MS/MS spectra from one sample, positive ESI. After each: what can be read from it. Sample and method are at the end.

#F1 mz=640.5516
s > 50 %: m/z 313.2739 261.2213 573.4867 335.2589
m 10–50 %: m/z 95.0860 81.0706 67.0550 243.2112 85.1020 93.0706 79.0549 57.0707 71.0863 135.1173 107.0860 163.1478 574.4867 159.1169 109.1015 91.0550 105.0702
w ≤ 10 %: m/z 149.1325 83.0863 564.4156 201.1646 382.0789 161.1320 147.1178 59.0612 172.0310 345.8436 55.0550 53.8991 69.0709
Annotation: Ion formula probably C38H74NO6+. It comes off at 8.7 min.
Annotated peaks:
  m/z 55.0550 C4H7+
  m/z 57.0707 C4H9+
  m/z 67.0550 C5H7+
  m/z 69.0709 C5H9+
  m/z 71.0863 C5H11+
  m/z 79.0549 C6H7+
  m/z 81.0706 C6H9+
  m/z 83.0863 C6H11+
  m/z 85.1020 C6H13+
  m/z 91.0550 C7H7+
  m/z 93.0706 C7H9+
  m/z 95.0860 C7H11+
  m/z 105.0702 C8H9+
  m/z 107.0860 C8H11+
  m/z 109.1015 C8H13+
  m/z 135.1173 C10H15+
  m/z 147.1178 C11H15+
  m/z 149.1325 C11H17+
  m/z 159.1169 C12H15+
  m/z 163.1478 C12H19+
  m/z 201.1646 C15H21+
  m/z 243.2112 C18H27+
  m/z 261.2213 C18H29O+
  m/z 313.2739 C19H37O3+
  m/z 335.2589 C21H35O3+
  m/z 573.4867 C37H65O4+ (loss of CH9NO2)
  m/z 574.4867 C36H64NO4+ (loss of C2H10O2)

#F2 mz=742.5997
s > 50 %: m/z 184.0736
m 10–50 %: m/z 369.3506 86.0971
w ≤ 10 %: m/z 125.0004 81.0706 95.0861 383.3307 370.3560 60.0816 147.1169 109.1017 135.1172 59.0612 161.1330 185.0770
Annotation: Small ions: 95.0861 C7H11+, 86.0971 C5H12N+, 81.0706 C6H9+. It comes off at 8.9 min.

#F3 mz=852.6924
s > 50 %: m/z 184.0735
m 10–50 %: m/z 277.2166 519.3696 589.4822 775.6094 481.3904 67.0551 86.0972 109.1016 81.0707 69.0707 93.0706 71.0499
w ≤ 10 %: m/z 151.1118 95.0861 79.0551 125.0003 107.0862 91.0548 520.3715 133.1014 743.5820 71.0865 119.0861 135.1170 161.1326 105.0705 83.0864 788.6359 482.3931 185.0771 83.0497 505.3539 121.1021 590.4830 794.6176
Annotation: Small ions: 133.1014 C10H13+, 109.1016 C8H13+, 107.0862 C8H11+, 95.0861 C7H11+, 93.0706 C7H9+, 91.0548 C7H7+, 86.0972 C5H12N+, 81.0707 C6H9+, 79.0551 C6H7+, 71.0499 C4H7O+, 69.0707 C5H9+, 67.0551 C5H7+. It comes off at 9.0 min.

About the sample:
Sample origin: Homo sapiens
Extract: chloroform/methanol (2:1)
Material: plasma
Project: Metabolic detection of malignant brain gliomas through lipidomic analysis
Keywords: Malignant brain gliomas, Lipidomics
